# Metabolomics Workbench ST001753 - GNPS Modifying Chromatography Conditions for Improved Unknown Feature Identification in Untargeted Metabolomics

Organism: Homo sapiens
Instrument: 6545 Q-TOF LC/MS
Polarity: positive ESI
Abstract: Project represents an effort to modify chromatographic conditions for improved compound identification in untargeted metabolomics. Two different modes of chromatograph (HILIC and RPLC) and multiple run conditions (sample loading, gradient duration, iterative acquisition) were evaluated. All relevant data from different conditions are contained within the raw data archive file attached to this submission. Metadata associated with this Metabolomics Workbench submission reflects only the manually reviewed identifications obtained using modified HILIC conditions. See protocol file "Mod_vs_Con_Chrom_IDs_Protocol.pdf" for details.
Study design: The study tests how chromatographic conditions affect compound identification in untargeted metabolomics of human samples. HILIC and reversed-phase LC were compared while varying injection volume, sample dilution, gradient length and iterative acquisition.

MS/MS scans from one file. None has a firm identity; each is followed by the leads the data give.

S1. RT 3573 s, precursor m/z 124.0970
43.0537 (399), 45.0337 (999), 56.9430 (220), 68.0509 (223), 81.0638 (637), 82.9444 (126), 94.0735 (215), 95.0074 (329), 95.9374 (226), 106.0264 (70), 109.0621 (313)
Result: Ion formula probably C4H14NO3+. Some main peaks are unassigned, so the spectrum may be mixed.

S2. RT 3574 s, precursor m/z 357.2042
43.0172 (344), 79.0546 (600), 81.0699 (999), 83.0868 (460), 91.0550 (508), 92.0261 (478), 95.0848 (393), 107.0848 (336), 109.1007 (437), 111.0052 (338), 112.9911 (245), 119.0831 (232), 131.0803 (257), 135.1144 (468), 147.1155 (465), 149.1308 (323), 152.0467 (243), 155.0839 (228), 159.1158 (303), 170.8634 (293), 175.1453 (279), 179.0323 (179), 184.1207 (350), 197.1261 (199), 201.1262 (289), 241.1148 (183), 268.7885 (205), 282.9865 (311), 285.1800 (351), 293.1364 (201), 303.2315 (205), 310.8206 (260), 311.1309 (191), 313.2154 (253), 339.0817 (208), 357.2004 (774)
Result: Ion formula probably C20H30NaO4+.
Peak formulas, by exact mass: 357.2004 C20H30NaO4+ precursor; 313.2154 C19H30NaO2+ (CO2 lost); 285.1800 C17H26NaO2+ (C3H4O2 lost); 159.1158 C12H15+; 152.0467 C8H8O3+•; 147.1155 C11H15+; 111.0052 C3H4NaO3+; 109.1007 C8H13+; 107.0848 C8H11+; 95.0848 C7H11+; 92.0261 C6H4O+•; 91.0550 C7H7+; 81.0699 C6H9+; 79.0546 C6H7+; 43.0172 C2H3O+

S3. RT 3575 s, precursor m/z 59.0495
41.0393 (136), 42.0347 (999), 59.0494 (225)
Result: Ion formula probably C3H7O+.

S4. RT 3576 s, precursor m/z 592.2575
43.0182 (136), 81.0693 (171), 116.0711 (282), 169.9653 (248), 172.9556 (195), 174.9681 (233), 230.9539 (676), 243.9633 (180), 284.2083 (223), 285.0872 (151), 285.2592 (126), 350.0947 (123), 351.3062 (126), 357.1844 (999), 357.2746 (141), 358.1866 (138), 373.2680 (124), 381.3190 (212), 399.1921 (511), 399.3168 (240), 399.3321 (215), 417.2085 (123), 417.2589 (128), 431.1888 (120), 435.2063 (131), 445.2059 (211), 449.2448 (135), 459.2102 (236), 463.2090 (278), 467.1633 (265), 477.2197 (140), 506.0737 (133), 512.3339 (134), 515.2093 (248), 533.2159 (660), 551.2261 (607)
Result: Fragments with one fitting formula: 116.0711 C5H10NO2+, 81.0693 C6H9+, 43.0182 C2H3O+. Formula: undetermined. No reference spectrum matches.

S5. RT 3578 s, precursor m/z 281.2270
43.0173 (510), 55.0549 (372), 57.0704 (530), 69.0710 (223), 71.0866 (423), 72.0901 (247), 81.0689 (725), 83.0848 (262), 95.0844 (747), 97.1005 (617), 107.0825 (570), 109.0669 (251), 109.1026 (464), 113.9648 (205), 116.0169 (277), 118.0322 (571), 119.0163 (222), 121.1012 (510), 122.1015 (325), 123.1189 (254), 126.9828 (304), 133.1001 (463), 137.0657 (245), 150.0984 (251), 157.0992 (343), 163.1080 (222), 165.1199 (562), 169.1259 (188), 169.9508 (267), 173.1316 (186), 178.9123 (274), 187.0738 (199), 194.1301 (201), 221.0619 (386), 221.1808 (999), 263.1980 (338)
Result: Fragments with one fitting formula: 121.1012 C9H13+, 97.1005 C7H13+, 83.0848 C6H11+, 71.0866 C5H11+, 69.0710 C5H9+, 57.0704 C4H9+, 55.0549 C4H7+, 43.0173 C2H3O+. Formula: undetermined. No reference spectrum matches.

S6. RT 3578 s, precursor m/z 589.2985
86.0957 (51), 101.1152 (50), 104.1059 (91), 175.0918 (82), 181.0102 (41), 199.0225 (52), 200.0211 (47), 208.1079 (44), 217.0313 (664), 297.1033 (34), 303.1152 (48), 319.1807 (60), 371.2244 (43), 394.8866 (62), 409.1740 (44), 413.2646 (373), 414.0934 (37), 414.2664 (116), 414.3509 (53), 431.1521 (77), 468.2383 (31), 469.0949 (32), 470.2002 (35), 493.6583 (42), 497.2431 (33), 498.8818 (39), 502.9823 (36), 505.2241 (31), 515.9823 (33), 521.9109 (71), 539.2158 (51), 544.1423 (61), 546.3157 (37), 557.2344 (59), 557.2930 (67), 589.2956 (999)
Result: Ion formula probably C30H46NaO10+.
Peak formulas, by exact mass: 589.2956 C30H46NaO10+ precursor; 413.2646 C24H38NaO4+; 371.2244 C16H35O9+; 217.0313 C6H10NaO7+; 181.0102 C6H6NaO5+

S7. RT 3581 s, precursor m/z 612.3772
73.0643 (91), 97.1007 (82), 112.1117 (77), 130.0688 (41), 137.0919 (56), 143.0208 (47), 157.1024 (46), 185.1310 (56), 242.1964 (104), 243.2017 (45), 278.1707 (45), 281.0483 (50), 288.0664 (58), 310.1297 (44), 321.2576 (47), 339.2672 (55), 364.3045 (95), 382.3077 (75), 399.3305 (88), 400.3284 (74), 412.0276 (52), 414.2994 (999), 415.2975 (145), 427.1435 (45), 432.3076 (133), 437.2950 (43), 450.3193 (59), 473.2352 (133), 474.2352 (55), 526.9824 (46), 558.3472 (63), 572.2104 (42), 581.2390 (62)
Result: Ion formula probably C32H54NO10+.
Peak formulas, by exact mass: 474.2352 C22H36NO10+; 473.2352 C23H37O10+; 450.3193 C26H44NO5+; 415.2975 C30H39O+; 414.2994 C26H40NO3+; 364.3045 C19H42NO5+; 339.2672 C24H35O+; 321.2576 C24H33+; 310.1297 C15H20NO6+; 288.0664 C18H10NO3+; 281.0483 C9H13O10+; 185.1310 C14H17+; 112.1117 C7H14N+; 97.1007 C7H13+; 73.0643 C4H9O+

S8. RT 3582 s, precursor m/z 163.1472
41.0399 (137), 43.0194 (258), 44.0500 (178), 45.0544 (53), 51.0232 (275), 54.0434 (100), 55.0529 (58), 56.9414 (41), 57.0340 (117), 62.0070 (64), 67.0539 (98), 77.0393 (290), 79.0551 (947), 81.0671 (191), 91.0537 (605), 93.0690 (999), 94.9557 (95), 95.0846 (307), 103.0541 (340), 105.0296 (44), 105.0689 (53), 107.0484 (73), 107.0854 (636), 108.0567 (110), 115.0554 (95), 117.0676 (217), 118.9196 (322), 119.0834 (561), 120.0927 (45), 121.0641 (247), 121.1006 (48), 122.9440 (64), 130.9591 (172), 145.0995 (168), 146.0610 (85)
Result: Ion formula probably C12H19+.
Peak formulas, by exact mass: 121.1006 C9H13+ (C3H6 lost); 107.0854 C8H11+ (C4H8 lost); 105.0689 C8H9+ (C4H10 lost); 95.0846 C7H11+ (C5H8 lost); 93.0690 C7H9+ (C5H10 lost); 91.0537 C7H7+ (C5H12 lost); 79.0551 C6H7+ (C6H12 lost); 77.0393 C6H5+ (C6H14 lost); 67.0539 C5H7+ (C7H12 lost); 51.0232 C4H3+

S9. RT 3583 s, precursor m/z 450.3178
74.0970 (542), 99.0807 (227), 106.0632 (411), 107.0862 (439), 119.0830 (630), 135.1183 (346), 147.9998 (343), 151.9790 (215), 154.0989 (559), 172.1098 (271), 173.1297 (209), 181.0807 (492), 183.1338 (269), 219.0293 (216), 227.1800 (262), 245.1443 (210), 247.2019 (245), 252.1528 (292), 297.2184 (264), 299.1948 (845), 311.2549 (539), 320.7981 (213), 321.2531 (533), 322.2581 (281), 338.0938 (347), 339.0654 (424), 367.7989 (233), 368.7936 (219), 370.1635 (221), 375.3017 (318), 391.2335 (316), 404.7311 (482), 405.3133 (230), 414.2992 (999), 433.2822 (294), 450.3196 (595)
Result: Fragments with one fitting formula: 107.0862 C8H11+, 74.0970 C4H12N+. Formula: undetermined. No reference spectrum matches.

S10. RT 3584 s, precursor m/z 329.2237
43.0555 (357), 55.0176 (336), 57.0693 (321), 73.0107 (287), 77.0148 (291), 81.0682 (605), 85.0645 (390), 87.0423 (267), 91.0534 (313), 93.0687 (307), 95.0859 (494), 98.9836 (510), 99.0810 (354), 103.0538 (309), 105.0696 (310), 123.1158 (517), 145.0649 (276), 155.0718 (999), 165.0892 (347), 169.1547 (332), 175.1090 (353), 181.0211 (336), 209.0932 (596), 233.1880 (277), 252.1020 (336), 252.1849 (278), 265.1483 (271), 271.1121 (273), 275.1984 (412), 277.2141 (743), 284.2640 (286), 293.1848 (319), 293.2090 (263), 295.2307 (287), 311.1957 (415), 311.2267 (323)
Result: Fragments with one fitting formula: 105.0696 C8H9+, 103.0538 C8H7+, 99.0810 C6H11O+, 95.0859 C7H11+, 57.0693 C4H9+, 55.0176 C3H3O+. Formula: undetermined. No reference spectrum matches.

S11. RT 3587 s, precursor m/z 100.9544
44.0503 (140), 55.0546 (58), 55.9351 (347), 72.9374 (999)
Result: Formula: undetermined. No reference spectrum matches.

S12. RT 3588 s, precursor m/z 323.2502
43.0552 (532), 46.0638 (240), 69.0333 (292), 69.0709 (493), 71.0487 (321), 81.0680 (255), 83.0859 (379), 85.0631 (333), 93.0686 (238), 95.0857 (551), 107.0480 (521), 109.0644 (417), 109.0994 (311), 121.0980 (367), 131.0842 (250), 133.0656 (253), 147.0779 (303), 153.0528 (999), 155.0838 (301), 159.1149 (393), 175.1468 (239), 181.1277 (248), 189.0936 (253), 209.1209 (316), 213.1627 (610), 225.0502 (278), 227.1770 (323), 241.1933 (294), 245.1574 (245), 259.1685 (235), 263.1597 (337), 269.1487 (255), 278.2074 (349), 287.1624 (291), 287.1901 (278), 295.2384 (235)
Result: Fragments with one fitting formula: 95.0857 C7H11+, 83.0859 C6H11+, 69.0709 C5H9+, 46.0638 C2H8N+, 43.0552 C3H7+. Formula: undetermined. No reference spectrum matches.

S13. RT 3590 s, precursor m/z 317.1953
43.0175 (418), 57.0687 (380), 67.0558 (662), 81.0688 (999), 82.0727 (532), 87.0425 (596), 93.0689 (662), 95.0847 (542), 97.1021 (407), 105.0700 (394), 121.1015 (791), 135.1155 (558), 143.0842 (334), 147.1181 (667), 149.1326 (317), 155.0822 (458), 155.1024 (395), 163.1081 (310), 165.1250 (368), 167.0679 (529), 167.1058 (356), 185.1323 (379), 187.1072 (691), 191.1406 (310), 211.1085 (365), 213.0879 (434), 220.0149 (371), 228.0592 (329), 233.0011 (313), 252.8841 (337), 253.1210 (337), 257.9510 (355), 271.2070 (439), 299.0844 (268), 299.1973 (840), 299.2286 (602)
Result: Fragments with one fitting formula: 149.1326 C11H17+, 121.1015 C9H13+, 105.0700 C8H9+, 97.1021 C7H13+, 57.0687 C4H9+, 43.0175 C2H3O+. Formula: undetermined. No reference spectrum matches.

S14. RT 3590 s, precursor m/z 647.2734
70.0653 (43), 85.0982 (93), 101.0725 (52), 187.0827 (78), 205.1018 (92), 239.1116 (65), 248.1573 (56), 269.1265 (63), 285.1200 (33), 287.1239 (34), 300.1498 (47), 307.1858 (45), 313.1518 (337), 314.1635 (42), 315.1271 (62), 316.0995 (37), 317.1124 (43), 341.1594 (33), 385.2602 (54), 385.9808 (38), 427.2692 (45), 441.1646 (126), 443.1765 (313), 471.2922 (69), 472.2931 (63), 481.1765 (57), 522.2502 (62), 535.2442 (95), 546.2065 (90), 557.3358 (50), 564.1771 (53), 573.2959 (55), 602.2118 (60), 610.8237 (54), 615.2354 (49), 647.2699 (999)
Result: Losses from the precursor: C2H7N to 602.2118. Fragments with one fitting formula: 70.0653 C4H8N+. Formula: undetermined. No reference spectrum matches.

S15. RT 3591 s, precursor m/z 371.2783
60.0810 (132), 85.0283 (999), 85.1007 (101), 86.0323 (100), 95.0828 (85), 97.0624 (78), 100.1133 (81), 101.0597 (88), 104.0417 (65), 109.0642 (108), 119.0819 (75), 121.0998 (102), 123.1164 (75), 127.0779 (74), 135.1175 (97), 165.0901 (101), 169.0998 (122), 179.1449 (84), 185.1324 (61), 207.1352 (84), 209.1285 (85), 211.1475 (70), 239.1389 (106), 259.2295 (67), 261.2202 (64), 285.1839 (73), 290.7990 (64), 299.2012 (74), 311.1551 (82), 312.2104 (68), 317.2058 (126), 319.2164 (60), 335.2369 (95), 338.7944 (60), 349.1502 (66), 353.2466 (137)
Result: Ion formula probably C21H39O5+. This spectrum alone may not be enough to confirm it.
Peak formulas, by exact mass: 261.2202 C18H29O+; 185.1324 C14H17+; 169.0998 C13H13+; 165.0901 C10H13O2+; 135.1175 C10H15+; 123.1164 C9H15+; 121.0998 C9H13+; 109.0642 C7H9O+; 101.0597 C5H9O2+; 85.1007 C6H13+; 85.0283 C4H5O2+
